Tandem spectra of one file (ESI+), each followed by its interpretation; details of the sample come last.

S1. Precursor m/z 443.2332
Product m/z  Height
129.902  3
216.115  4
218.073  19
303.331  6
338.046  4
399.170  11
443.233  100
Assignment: Ion formula probably C28H31N2O3+. (p = 0.88). Retention 7.8 min.
Assigned peaks: 216.115: C14H16O2+•; 218.073: C16H10O+•; 399.170: C25H23N2O3+; 443.233: precursor

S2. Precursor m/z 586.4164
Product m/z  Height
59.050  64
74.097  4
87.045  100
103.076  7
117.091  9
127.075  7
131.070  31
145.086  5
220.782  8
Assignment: Ion formula probably C28H60NO11+. (p = 0.77). Retention 7.9 min.
Assigned peaks: 59.050: C3H7O+; 87.045: C4H7O2+; 103.076: C5H11O2+; 117.091: C6H13O2+; 127.075: C7H11O2+; 131.070: C6H11O3+; 145.086: C7H13O3+

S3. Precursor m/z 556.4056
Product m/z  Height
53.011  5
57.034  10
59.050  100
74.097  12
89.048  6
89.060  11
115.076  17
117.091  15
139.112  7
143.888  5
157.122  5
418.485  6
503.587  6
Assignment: Ion C27H58NO10+, likely [M+NH4]+ of C27H54O10; structure open. A better scan would help confirm this. (p = 0.89). Retention 7.9 min.
Structure candidates for C27H54O10 [M+NH4]+, most likely first: CC(O)COC(C)COC(C)COC(C)COC(C)COC(C)COC(C)COC(C)COCC1CO1 (in silico): 0.10; CC(CO)OCC(C)OCC(C)OCC(C)OCC(C)OCC(C)OCC(C)OCC(C)OCC1CO1 (in silico): 0.03; something else: 0.87
Assigned peaks: 57.034: C3H5O+; 59.050: C3H7O+; 89.060: C4H9O2+; 115.076: C6H11O2+; 117.091: C6H13O2+; 139.112: C9H15O+; 157.122: C9H17O2+

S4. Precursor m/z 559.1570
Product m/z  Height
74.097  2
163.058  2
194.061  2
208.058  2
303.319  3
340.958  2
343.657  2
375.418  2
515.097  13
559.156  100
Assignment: Ion formula probably C27H31N2O7S2+. Retention 8.0 min.

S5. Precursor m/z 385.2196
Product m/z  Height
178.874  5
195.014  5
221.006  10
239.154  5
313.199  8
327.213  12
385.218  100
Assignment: Ion formula probably C18H34NaO7+. This ion alone may not settle the call. Retention 8.2 min.

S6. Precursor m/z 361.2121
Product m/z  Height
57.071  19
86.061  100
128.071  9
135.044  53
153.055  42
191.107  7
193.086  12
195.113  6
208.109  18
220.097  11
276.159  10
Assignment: Ion C20H29N2O4+, likely [M+H]+ of C20H28N2O4; structure open. (p = 0.70). Retention 8.2 min.
Assigned peaks: 57.071: C4H9+; 86.061: C4H8NO+; 128.071: C6H10NO2+; 135.044: C8H7O2+; 153.055: C8H9O3+; 191.107: C12H15O2+; 193.086: C11H13O3+; 195.113: C10H15N2O2+; 208.109: C12H16O3+•; 220.097: C12H14NO3+

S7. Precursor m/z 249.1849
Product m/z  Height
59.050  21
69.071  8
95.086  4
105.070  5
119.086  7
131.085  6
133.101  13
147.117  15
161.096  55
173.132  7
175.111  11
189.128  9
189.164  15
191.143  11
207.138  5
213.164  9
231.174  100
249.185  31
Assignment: Ion C16H25O2+, likely [M+H]+ of C16H24O2; structure open. (p = 0.82). Retention 8.4 min.
Assigned peaks: 59.050: C3H7O+; 69.071: C5H9+; 95.086: C7H11+; 105.070: C8H9+; 119.086: C9H11+; 131.085: C10H11+; 133.101: C10H13+; 147.117: C11H15+; 161.096: C11H13O+; 173.132: C13H17+; 175.111: C12H15O+; 189.128: C13H17O+; 189.164: C14H21+; 191.143: C13H19O+; 207.138: C13H19O2+; 213.164: C16H21+; 231.174: C16H23O+; 249.185: precursor

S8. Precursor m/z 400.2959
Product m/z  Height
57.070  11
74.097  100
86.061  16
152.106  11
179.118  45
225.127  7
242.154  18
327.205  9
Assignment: Low-mass fragments fit 86.061 C4H8NO+, 57.070 C4H9+. No formula scored well. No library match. Retention 8.4 min.

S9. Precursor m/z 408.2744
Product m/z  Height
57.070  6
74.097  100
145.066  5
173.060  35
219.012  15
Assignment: Ranked ion formulas (unconfirmed): C23H38NO5+, score 0.75. Assuming C23H38NO5+: main product ions: 173.060 C11H9O2+, 145.066 C10H9O+, 74.097 C4H12N+, 57.070 C4H9+. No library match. Retention 8.5 min.

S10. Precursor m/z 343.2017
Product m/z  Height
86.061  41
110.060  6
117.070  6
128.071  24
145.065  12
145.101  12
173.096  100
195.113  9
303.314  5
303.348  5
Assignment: Ion C20H27N2O3+, likely [M+H]+ of C20H26N2O3; structure open. (p = 0.85). Retention 8.8 min.
Assigned peaks: 86.061: C4H8NO+; 110.060: C6H8NO+; 117.070: C9H9+; 128.071: C6H10NO2+; 145.065: C10H9O+; 145.101: C11H13+; 173.096: C12H13O+; 195.113: C10H15N2O2+

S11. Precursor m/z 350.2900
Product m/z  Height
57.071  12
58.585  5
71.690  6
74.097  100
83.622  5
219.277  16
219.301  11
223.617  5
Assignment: Ion formula probably C18H40NO5+. (p = 0.79). Retention 9.0 min.
Assigned peaks: 57.071: C4H9+; 74.097: C4H12N+

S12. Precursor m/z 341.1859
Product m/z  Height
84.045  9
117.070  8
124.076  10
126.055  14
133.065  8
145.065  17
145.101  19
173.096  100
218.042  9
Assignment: Ion C20H25N2O3+, likely [M+H]+ of C20H24N2O3; structure open. (p = 0.76). Retention 9.1 min.
Assigned peaks: 84.045: C4H6NO+; 117.070: C9H9+; 124.076: C7H10NO+; 126.055: C6H8NO2+; 133.065: C9H9O+; 145.065: C10H9O+; 145.101: C11H13+; 173.096: C12H13O+

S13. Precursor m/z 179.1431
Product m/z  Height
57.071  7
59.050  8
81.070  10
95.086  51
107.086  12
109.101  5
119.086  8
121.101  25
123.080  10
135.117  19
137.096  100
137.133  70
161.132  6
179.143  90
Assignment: Ion C12H19O+, likely [M+H]+ of C12H18O; structure open. (p = 0.74). Retention 9.2 min.
Assigned peaks: 57.071: C4H9+; 59.050: C3H7O+; 81.070: C6H9+; 95.086: C7H11+; 107.086: C8H11+; 109.101: C8H13+; 119.086: C9H11+; 121.101: C9H13+; 123.080: C8H11O+; 135.117: C10H15+; 137.096: C9H13O+; 137.133: C10H17+; 161.132: C12H17+; 179.143: precursor

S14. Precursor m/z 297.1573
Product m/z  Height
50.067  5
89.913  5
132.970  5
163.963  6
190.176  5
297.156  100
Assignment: Ion formula C16H22N2NaO2+; adduct and structure open. This ion alone may not settle the call. Retention 9.2 min.

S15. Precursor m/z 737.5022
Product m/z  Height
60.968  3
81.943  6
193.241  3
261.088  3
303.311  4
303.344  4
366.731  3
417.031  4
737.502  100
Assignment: Ion formula C36H74NaO13+; adduct and structure open. This ion alone may not settle the call. Retention 9.4 min.

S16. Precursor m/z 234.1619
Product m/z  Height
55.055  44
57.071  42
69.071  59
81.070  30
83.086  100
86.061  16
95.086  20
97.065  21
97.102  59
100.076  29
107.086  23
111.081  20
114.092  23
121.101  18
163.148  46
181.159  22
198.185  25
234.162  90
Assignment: Ion formula probably C12H25ClNO+. (p = 0.54). Retention 9.4 min.
Structure candidates for C12H24ClNO [M+H]+, most likely first: 12-chlorododecanamide, NC(=O)CCCCCCCCCCCCl: 0.37; something else: 0.63
Assigned peaks: 55.055: C4H7+; 57.071: C4H9+; 69.071: C5H9+; 81.070: C6H9+; 83.086: C6H11+; 86.061: C4H8NO+; 95.086: C7H11+; 97.065: C6H9O+; 97.102: C7H13+; 100.076: C5H10NO+; 107.086: C8H11+; 111.081: C7H11O+; 114.092: C6H12NO+; 121.101: C9H13+; 198.185: C12H24NO+; 234.162: precursor

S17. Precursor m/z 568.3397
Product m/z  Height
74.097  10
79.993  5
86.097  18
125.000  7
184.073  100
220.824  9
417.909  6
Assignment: A weak lead: LPC 22:6, C30H50NO7P, [M+H]+. (p = 0.53). Retention 9.6 min.
Assigned peaks: 74.097: C4H12N+; 86.097: C5H12N+; 125.000: C2H6O4P+; 184.073: C5H15NO4P+

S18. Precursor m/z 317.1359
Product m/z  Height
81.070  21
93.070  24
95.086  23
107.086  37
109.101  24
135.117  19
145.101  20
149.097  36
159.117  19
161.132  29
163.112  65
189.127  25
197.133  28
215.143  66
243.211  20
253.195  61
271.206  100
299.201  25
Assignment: Ion formula probably C16H22NaO5+. (p = 0.59). Retention 9.7 min.
Assigned peaks: 81.070: C6H9+; 93.070: C7H9+; 95.086: C7H11+; 107.086: C8H11+; 109.101: C8H13+; 135.117: C10H15+; 145.101: C11H13+; 149.097: C10H13O+; 159.117: C12H15+; 161.132: C12H17+; 163.112: C11H15O+; 197.133: C15H17+; 215.143: C15H19O+

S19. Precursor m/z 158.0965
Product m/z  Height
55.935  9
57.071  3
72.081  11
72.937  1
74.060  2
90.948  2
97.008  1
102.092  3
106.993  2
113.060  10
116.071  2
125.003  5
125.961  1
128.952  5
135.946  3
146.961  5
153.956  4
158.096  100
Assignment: No formula scored well. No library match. Retention 9.7 min.

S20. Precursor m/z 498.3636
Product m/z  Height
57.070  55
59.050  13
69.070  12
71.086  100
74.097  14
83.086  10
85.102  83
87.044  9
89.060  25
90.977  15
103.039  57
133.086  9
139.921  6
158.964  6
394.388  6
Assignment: [M+NH4]+ of C24H48O9; a weak lead is CCCCCCCCCCOCCOCCOCCOCCOCCOCCOCC(=O)O or something close to it. (p = 0.57). Retention 9.7 min.
Structure candidates for C24H48O9 [M+NH4]+, most likely first: CCCCCCCCCCOCCOCCOCCOCCOCCOCCOCC(=O)O: 0.57; something else: 0.43
Assigned peaks: 57.070: C4H9+; 59.050: C3H7O+; 69.070: C5H9+; 71.086: C5H11+; 83.086: C6H11+; 85.102: C6H13+; 87.044: C4H7O2+; 89.060: C4H9O2+; 103.039: C4H7O3+; 133.086: C6H13O3+

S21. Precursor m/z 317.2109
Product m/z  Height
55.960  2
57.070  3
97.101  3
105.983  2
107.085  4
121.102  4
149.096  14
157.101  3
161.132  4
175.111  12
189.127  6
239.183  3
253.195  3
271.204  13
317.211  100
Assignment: Ion C20H29O3+, likely [M+H]+ of C20H28O3; structure open. (p = 0.79). Retention 9.9 min.
Assigned peaks: 57.070: C4H9+; 97.101: C7H13+; 107.085: C8H11+; 121.102: C9H13+; 149.096: C10H13O+; 157.101: C12H13+; 161.132: C12H17+; 189.127: C13H17O+; 253.195: C19H25+; 317.211: precursor

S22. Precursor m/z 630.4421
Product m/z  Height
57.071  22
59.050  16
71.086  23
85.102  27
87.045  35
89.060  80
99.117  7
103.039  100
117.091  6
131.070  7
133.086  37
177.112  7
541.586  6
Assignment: [M+NH4]+ of C30H60O12; a weak lead is CCCCCCCCCCOCCOCCOCCOCCOCCOCCOCCOCCOCCOCC(=O)O or something close to it. Class: Carboxylic acids and derivatives. (p = 0.69). Retention 9.9 min.
Structure candidates for C30H60O12 [M+NH4]+, most likely first: CCCCCCCCCCOCCOCCOCCOCCOCCOCCOCCOCCOCCOCC(=O)O: 0.69; something else: 0.31
Assigned peaks: 57.071: C4H9+; 59.050: C3H7O+; 71.086: C5H11+; 85.102: C6H13+; 87.045: C4H7O2+; 89.060: C4H9O2+; 99.117: C7H15+; 103.039: C4H7O3+; 117.091: C6H13O2+; 131.070: C6H11O3+; 133.086: C6H13O3+; 177.112: C8H17O4+

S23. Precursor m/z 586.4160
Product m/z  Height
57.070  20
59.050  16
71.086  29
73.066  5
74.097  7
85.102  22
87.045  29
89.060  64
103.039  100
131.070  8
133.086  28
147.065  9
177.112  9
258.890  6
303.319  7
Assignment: [M+NH4]+ of C28H56O11; a weak lead is CCCCCCCCCCOCCOCCOCCOCCOCCOCCOCCOCCOCC(=O)O or something close to it. (p = 0.68). Retention 9.9 min.
Structure candidates for C28H56O11 [M+NH4]+, most likely first: CCCCCCCCCCOCCOCCOCCOCCOCCOCCOCCOCCOCC(=O)O: 0.68; something else: 0.32
Assigned peaks: 57.070: C4H9+; 59.050: C3H7O+; 71.086: C5H11+; 73.066: C4H9O+; 85.102: C6H13+; 87.045: C4H7O2+; 89.060: C4H9O2+; 103.039: C4H7O3+; 131.070: C6H11O3+; 133.086: C6H13O3+; 147.065: C6H11O4+; 177.112: C8H17O4+

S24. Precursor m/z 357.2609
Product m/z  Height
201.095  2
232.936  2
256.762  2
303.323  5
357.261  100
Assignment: Ion formula C18H38NaO5+; adduct and structure open. This ion alone may not settle the call. Retention 9.9 min.

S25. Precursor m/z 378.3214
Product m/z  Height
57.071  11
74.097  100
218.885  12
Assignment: Ion formula probably C20H44NO5+. A better scan would help confirm this. (p = 0.73). Retention 9.9 min.
Assigned peaks: 57.071: C4H9+; 74.097: C4H12N+

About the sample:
Source given for the study: environmental samples
MS platform: Q Exactive HF
Preparation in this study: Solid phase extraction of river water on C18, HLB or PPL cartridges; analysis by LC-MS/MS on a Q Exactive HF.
Run details: material: river water dissolved organic matter; extract: HLB solid phase extraction
Project: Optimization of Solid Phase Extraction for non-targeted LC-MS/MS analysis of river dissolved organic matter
